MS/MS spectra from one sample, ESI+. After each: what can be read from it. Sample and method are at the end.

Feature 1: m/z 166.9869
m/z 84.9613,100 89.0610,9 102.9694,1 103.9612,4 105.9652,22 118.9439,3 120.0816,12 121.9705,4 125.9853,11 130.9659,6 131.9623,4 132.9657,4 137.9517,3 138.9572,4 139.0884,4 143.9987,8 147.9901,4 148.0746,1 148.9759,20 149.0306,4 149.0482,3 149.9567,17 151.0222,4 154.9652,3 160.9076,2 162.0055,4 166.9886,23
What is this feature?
Reads as inorganic or metal-containing ion. (p = 0.80). tR 2.6 min.

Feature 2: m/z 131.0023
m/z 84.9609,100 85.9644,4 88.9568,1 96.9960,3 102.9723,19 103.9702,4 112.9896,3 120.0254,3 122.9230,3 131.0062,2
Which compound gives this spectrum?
Reads as inorganic or metal-containing ion. (p = 0.80). tR 2.6 min.

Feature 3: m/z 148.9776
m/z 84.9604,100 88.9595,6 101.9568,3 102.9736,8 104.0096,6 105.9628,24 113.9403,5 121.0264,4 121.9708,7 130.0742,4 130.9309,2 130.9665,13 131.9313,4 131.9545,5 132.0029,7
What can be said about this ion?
Reads as iron adduct ion (FeC2H7NO3+). (p = 0.96). tR 2.6 min.

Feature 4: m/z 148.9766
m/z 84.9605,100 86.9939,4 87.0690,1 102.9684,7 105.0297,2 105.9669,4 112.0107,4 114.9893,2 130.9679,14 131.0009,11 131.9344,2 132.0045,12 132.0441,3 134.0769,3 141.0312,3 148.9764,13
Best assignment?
Reads as iron adduct ion (FeC2H7NO3+). (p = 0.96). tR 2.7 min.

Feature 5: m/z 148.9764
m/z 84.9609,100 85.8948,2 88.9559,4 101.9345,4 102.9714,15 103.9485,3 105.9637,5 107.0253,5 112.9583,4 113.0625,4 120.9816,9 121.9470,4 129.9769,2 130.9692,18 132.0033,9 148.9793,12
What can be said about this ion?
Reads as iron adduct ion (FeC2H7NO3+). (p = 0.96). tR 2.7 min.

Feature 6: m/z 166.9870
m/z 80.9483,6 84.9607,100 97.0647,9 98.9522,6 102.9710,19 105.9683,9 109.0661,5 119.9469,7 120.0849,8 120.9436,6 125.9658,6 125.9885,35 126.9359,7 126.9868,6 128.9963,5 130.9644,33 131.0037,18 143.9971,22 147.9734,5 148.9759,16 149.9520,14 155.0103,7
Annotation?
Reads as inorganic or metal-containing ion. (p = 0.80). tR 2.7 min.

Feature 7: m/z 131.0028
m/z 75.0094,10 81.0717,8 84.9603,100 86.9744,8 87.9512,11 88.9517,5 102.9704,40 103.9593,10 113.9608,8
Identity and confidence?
Reads as inorganic or metal-containing ion. (p = 0.80). tR 2.7 min.

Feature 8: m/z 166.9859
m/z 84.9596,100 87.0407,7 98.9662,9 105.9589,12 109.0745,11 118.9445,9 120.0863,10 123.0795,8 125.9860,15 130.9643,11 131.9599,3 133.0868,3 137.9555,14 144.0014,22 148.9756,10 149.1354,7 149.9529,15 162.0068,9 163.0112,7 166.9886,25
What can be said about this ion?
Reads as inorganic or metal-containing ion. This scan alone may not settle the call. (p = 0.74). tR 2.7 min.

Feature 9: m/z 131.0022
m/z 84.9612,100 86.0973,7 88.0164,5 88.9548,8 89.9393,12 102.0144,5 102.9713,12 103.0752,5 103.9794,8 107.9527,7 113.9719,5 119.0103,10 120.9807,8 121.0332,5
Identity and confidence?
Reads as inorganic or metal-containing ion. (p = 0.80). tR 2.7 min.

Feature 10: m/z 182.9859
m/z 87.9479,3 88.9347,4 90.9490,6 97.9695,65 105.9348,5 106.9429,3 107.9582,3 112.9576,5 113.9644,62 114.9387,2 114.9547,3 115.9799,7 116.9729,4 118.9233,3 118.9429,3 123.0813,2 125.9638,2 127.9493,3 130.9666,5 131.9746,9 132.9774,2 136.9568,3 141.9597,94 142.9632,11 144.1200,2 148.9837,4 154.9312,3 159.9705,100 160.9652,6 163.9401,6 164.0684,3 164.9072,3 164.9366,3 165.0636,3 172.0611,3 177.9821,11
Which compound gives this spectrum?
Reads as inorganic or metal-containing ion. (p = 0.80). tR 2.8 min.

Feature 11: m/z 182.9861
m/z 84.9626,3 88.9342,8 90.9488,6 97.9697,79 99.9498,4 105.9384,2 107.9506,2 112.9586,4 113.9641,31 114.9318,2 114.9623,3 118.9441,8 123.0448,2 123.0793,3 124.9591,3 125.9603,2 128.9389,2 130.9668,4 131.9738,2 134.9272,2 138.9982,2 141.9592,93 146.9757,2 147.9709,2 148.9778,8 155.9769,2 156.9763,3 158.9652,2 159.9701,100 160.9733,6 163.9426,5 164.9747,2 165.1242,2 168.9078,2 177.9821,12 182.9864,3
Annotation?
Reads as inorganic or metal-containing ion. (p = 0.80). tR 2.8 min.

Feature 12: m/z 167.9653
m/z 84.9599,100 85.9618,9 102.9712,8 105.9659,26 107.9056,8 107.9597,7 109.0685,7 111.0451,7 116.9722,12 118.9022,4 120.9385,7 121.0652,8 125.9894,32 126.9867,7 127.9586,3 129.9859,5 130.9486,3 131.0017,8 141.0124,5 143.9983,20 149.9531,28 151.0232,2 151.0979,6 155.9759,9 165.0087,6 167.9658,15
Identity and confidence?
Reads as inorganic or metal-containing ion. This scan alone may not settle the call. (p = 0.78). tR 2.8 min.

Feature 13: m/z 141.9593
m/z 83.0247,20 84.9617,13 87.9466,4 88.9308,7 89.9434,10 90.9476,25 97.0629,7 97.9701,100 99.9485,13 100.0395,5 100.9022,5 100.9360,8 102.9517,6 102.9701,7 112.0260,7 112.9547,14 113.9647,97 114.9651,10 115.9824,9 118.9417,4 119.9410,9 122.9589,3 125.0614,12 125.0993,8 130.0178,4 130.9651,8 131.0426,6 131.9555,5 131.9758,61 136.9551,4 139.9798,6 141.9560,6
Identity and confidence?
Reads as inorganic or metal-containing ion. (p = 0.80). tR 2.8 min.

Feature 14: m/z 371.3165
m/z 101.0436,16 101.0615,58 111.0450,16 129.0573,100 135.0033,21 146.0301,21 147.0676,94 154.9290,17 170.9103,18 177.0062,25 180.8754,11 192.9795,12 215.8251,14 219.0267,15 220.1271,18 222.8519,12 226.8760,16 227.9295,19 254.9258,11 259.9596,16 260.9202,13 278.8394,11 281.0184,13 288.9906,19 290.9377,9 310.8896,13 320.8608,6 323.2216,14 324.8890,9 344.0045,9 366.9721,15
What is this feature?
Best ion formula, uncertain: C22H43O4+. Much of the strong signal is not assigned to this ion. tR 2.8 min.

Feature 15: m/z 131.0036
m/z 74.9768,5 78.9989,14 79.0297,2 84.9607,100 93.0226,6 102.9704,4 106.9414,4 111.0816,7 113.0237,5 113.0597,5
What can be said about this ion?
Reads as inorganic or metal-containing ion. (p = 0.80). tR 2.8 min.

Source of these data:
Sample origin: Mus musculus
MS platform: maXis 4G
Preparation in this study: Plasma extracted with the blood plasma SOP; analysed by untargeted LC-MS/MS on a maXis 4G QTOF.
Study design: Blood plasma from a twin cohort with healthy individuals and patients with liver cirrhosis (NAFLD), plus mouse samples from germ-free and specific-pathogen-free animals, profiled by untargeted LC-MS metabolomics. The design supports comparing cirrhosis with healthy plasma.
Run details: group: germ-free mouse
Title: Nobel twin study blood plasma
